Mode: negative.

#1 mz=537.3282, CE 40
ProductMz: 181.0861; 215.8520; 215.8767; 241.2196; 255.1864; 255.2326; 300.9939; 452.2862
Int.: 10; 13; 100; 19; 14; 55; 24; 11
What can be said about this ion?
Ion formula probably C26H49O11-. Much of the strong signal is not assigned to this ion. Eluted at 554 s.

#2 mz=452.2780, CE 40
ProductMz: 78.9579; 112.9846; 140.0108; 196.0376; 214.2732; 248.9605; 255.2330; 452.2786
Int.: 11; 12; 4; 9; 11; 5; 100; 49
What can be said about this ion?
Ion formula probably C21H43NO7P-. This scan alone may not settle the call. The spectrum may be mixed. Eluted at 557 s.

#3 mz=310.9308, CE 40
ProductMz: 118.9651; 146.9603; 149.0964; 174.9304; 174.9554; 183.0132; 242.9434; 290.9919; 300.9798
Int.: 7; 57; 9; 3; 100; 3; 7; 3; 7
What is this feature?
Reads as inorganic or metal-containing ion. (p = 0.80). Eluted at 555 s.

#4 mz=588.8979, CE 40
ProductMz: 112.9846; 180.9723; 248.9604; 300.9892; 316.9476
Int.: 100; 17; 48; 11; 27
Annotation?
Reads as inorganic or metal-containing ion. (p = 0.80). Eluted at 555 s.

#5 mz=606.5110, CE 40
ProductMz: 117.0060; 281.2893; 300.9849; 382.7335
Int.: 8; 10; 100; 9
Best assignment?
Ion formula probably C37H68NO5-. This scan alone may not settle the call. Much of the strong signal is not assigned to this ion. Eluted at 554 s.

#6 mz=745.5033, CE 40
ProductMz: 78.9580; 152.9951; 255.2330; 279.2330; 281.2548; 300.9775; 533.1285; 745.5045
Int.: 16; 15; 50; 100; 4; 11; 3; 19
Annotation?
Composition C40H74O10P-; not identified further. This scan alone may not settle the call. Eluted at 557 s.

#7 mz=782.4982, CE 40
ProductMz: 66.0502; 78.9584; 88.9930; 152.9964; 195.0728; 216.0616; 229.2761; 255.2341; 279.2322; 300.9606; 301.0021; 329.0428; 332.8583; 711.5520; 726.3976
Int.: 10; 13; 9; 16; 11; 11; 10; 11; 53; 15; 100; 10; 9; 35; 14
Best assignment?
Ion formula probably C42H73NO10P-. Eluted at 553 s.

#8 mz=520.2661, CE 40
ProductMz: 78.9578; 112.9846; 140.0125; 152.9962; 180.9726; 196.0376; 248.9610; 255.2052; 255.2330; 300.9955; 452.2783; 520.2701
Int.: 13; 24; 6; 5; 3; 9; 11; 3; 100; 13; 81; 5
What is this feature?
Ion formula probably C22H44NNaO9P-. Another ion of the same compound would help confirm this. The spectrum may be mixed. Eluted at 558 s.

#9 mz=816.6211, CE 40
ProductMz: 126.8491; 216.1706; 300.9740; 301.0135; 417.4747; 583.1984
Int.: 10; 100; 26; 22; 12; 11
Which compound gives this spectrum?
Ion formula probably C45H86NO11-. Another ion of the same compound would help confirm this. Much of the strong signal is not assigned to this ion. Eluted at 552 s.

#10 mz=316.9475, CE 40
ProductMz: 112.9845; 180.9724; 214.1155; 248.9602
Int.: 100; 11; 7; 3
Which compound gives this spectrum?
Reads as salt cluster ion (C5HO6F6Na2-). (p = 0.95). Eluted at 556 s.

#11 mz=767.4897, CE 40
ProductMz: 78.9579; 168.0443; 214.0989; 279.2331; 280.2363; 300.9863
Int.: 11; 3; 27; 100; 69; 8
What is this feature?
Composition C42H72O10P-; not identified further. The spectrum may be mixed. Eluted at 556 s.

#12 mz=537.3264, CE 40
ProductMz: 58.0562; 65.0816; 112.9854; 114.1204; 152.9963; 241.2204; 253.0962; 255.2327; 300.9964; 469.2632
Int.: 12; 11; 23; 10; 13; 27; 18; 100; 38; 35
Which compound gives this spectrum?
Ion formula probably C26H49O11-. This scan alone may not settle the call. Much of the strong signal is not assigned to this ion. Eluted at 552 s.

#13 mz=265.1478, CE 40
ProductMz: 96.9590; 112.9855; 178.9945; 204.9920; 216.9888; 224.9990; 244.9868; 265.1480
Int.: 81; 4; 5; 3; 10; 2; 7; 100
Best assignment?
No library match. Candidate ion formulas, none certain: C12H25O4S-, score 0.11. Eluted at 556 s.

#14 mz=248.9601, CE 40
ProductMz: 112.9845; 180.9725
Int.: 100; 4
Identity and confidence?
Reads as salt cluster ion (C4O4F6Na-). (p = 0.97). Eluted at 555 s.

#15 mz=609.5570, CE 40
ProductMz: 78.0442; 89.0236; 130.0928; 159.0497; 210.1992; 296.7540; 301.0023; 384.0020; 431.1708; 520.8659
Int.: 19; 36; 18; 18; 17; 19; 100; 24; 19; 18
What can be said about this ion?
Reads as inorganic or metal-containing ion. This scan alone may not settle the call. (p = 0.78). Eluted at 555 s.

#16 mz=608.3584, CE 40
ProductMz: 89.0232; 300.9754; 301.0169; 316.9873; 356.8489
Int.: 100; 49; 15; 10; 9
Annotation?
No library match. Candidate ion formulas, none certain: C29H55NO10P-, score 0.43. Eluted at 553 s.

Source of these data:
Organism or sample type: Triticum aestivum
Mass spectrometer: Thermo Q Exactive HF-X Orbitrap
Study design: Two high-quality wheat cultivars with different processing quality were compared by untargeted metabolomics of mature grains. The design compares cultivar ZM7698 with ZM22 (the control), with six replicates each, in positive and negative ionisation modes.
Extract: 80% methanol
Method: negative polarity, C18
Material: grain
Strain: Zhengmai 7698
This injection: cultivar: ZM7698
Project: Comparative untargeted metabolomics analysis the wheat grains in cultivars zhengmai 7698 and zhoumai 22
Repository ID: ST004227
